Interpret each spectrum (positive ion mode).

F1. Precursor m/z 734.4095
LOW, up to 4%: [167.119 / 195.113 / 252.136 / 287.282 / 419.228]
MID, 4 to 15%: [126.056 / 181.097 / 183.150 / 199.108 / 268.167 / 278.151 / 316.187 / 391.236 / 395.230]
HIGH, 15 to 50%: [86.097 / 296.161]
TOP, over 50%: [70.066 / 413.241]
Ion formula probably C35H56N7O10+. Eluted at 534 s.
Peaks:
- m/z 70.066 C4H8N+
- m/z 86.097 C5H12N+
- m/z 126.056 C6H8NO2+
- m/z 181.097 C9H13N2O2+
- m/z 183.150 C10H19N2O+
- m/z 199.108 C9H15N2O3+
- m/z 268.167 C13H22N3O3+
- m/z 278.151 C14H20N3O3+
- m/z 296.161 C14H22N3O4+
- m/z 316.187 C14H26N3O5+
- m/z 391.236 C20H31N4O4+

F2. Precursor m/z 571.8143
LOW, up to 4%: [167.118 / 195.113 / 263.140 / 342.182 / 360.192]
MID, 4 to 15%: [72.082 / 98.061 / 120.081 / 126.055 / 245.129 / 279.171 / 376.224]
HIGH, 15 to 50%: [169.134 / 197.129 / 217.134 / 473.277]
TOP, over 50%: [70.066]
Small ions: 169.134 C9H17N2O+, 126.055 C6H8NO2+, 120.081 C8H10N+, 98.061 C5H8NO+. No confident formula. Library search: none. Eluted at 531 s.

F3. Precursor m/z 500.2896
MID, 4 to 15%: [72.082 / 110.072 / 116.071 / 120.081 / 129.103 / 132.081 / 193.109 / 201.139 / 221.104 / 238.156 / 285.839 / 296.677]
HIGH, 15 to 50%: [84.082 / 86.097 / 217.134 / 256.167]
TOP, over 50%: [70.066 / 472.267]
Ion formula probably C26H38N5O5+. Another ion of the same compound would help confirm this. Eluted at 531 s.
Peaks:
- m/z 70.066 C4H8N+
- m/z 72.082 C4H10N+
- m/z 84.082 C5H10N+
- m/z 86.097 C5H12N+
- m/z 110.072 C5H8N3+
- m/z 116.071 C5H10NO2+
- m/z 120.081 C8H10N+
- m/z 129.103 C6H13N2O+
- m/z 132.081 C9H10N+
- m/z 193.109 C9H13N4O+
- m/z 201.139 C13H17N2+
- m/z 217.134 C13H17N2O+
- m/z 221.104 C10H13N4O2+
- m/z 238.156 C12H20N3O2+
- m/z 256.167 C12H22N3O3+

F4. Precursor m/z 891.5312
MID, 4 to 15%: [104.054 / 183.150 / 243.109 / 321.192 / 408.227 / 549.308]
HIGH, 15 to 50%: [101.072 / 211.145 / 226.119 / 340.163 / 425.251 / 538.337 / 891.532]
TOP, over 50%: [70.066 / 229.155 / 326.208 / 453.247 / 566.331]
Ion C42H71N10O11+, likely [M+H]+ of C42H70N10O11; structure open. Eluted at 533 s.
Peaks:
- m/z 70.066 C4H8N+
- m/z 101.072 C4H9N2O+
- m/z 183.150 C10H19N2O+
- m/z 211.145 C11H19N2O2+
- m/z 226.119 C10H16N3O3+
- m/z 229.155 C11H21N2O3+
- m/z 243.109 C8H19O8+
- m/z 321.192 C15H29O7+
- m/z 326.208 C16H28N3O4+
- m/z 340.163 C14H22N5O5+
- m/z 891.532 C42H71N10O11+ precursor

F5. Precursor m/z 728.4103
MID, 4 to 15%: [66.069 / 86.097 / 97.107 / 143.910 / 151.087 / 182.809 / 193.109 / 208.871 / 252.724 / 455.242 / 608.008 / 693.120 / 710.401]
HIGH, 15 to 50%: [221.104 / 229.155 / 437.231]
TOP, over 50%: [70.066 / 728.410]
Losses from the precursor: H2O to 710.401. Small ions: 151.087 C8H11N2O+, 86.097 C5H12N+. No confident formula. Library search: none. Eluted at 527 s.

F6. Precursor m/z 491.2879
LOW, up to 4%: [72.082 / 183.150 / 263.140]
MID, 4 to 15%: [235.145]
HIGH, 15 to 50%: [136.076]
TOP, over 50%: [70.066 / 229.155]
Ion formula probably C25H39N4O6+. Eluted at 528 s.
Peaks:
- m/z 70.066 C4H8N+
- m/z 136.076 C8H10NO+
- m/z 229.155 C11H21N2O3+
- m/z 235.145 C13H19N2O2+

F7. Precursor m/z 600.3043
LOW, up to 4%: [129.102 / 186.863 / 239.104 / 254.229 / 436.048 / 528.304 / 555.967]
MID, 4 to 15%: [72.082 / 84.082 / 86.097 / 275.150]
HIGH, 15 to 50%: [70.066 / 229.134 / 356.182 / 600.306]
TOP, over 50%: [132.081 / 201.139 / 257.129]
Ion C30H42N5O8+, likely [M+H]+ of C30H41N5O8; structure open. Eluted at 532 s.
Peaks:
- m/z 70.066 C4H8N+
- m/z 72.082 C4H10N+
- m/z 84.082 C5H10N+
- m/z 86.097 C5H12N+
- m/z 132.081 C9H10N+
- m/z 201.139 C13H17N2+
- m/z 229.134 C14H17N2O+
- m/z 257.129 C15H17N2O2+
- m/z 356.182 C16H26N3O6+
- m/z 600.306 C30H42N5O8+ precursor

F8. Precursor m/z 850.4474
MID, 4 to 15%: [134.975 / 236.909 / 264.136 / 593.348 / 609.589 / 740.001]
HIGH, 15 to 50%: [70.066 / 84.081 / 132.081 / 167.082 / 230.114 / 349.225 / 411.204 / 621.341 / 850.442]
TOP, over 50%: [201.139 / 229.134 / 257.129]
Ion formula probably C42H60N9O10+. Eluted at 528 s.
Peaks:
- m/z 70.066 C4H8N+
- m/z 84.081 C5H10N+
- m/z 132.081 C9H10N+
- m/z 167.082 C8H11N2O2+
- m/z 201.139 C13H17N2+
- m/z 229.134 C14H17N2O+
- m/z 230.114 C9H16N3O4+
- m/z 257.129 C15H17N2O2+
- m/z 264.136 C13H18N3O3+
- m/z 349.225 C18H29N4O3+
- m/z 850.442 C42H60N9O10+ precursor

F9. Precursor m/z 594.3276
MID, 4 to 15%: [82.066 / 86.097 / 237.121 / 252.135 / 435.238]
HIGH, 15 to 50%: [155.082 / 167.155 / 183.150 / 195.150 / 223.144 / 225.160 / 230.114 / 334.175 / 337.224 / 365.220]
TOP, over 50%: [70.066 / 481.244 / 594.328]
Ion formula probably C30H45N5NaO6+. Eluted at 528 s.
Peaks:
- m/z 70.066 C4H8N+
- m/z 82.066 C5H8N+
- m/z 86.097 C5H12N+
- m/z 155.082 C7H11N2O2+
- m/z 167.155 C10H19N2+
- m/z 183.150 C10H19N2O+
- m/z 195.150 C11H19N2O+
- m/z 223.144 C12H19N2O2+
- m/z 225.160 C12H21N2O2+
- m/z 230.114 C9H16N3O4+
- m/z 252.135 C12H18N3O3+
- m/z 334.175 C15H25N3NaO4+
- m/z 337.224 C17H29N4O3+
- m/z 365.220 C18H29N4O4+
- m/z 435.238 C23H32N4NaO3+
- m/z 481.244 C24H34N4NaO5+
- m/z 594.328 C30H45N5NaO6+ precursor

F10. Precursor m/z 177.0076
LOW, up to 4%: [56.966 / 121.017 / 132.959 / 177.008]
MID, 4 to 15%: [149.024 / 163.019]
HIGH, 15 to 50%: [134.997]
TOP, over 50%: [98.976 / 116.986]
Likely calcium adduct ion: CaC4H9O5+. Eluted at 529 s.

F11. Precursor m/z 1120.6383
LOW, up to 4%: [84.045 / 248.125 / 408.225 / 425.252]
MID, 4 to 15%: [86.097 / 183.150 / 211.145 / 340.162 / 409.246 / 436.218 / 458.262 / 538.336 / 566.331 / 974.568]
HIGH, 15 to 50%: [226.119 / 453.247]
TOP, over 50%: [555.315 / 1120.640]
Ion formula probably C51H86N13O15+. Another ion of the same compound would help confirm this. Eluted at 530 s.

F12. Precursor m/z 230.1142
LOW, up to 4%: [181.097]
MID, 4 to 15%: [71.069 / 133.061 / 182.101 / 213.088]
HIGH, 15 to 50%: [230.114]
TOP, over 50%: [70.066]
Tentatively prolylasparagine, NC(=O)CC(NC(=O)C1CCCN1)C(=O)O or a related isomer (C9H15N3O4, [M+H]+). Likely class: Peptidomimetics. Eluted at 527 s.
Chance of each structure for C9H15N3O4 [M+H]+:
- 69% prolylasparagine, NC(=O)CC(NC(=O)C1CCCN1)C(=O)O
- 31% other
Peaks:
- m/z 70.066 C4H8N+
- m/z 133.061 C4H9N2O3+ loss of C5H7NO
- m/z 213.088 C9H13N2O4+ loss of NH3
- m/z 230.114 C9H16N3O4+ precursor

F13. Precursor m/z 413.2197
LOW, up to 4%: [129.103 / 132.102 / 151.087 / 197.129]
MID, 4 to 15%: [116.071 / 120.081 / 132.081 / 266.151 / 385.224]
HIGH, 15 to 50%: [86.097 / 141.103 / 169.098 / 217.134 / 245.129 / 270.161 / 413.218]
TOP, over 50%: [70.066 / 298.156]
Ion C22H29N4O4+, likely [M+H]+ of C22H28N4O4; structure open. Eluted at 530 s.
Peaks:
- m/z 70.066 C4H8N+
- m/z 86.097 C5H12N+
- m/z 116.071 C5H10NO2+
- m/z 120.081 C8H10N+
- m/z 132.081 C9H10N+
- m/z 141.103 C7H13N2O+
- m/z 169.098 C8H13N2O2+
- m/z 217.134 C13H17N2O+
- m/z 245.129 C14H17N2O2+
- m/z 266.151 C13H20N3O3+
- m/z 270.161 C16H20N3O+
- m/z 298.156 C17H20N3O2+
- m/z 385.224 C21H29N4O3+ loss of CO
- m/z 413.218 C22H29N4O4+ precursor

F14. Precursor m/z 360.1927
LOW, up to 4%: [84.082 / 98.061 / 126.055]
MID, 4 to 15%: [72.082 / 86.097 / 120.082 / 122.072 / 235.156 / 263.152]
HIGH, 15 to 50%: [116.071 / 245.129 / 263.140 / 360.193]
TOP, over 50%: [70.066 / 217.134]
Tentatively Pro-Pro-Phe, O=C(O)C(Cc1ccccc1)NC(=O)C1CCCN1C(=O)C1CCCN1 or a related isomer (C19H25N3O4, [M+H]+). Likely class: Polypeptides. Eluted at 531 s.
Chance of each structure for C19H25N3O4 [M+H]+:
- 34% Pro-Pro-Phe, O=C(O)C(Cc1ccccc1)NC(=O)C1CCCN1C(=O)C1CCCN1
- 4% Pro-Phe-Pro, O=C(NC(Cc1ccccc1)C(=O)N1CCCC1C(=O)O)C1CCCN1
- 62% other
Peaks:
- m/z 70.066 C4H8N+
- m/z 72.082 C4H10N+
- m/z 86.097 C5H12N+
- m/z 116.071 C5H10NO2+
- m/z 120.082 C8H10N+
- m/z 122.072 C6H8N3+
- m/z 217.134 C13H17N2O+
- m/z 245.129 C14H17N2O2+
- m/z 263.140 C14H19N2O3+ loss of C5H7NO
- m/z 360.193 C19H26N3O4+ precursor

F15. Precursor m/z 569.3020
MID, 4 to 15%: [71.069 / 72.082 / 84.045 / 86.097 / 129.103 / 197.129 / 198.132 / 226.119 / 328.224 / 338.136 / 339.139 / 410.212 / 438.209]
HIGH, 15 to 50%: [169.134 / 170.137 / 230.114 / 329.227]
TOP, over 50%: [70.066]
Ion formula probably C26H42N5O9+. What was isolated is the M+1 isotope of that ion. Eluted at 530 s.

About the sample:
Sample origin: Bacillus simplex
Instrument: Q Exactive
Preparation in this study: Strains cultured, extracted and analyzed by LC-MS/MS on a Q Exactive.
Strain: TAGEM15-70-B13
Study: Tiny Earth JGI strains Batch 1
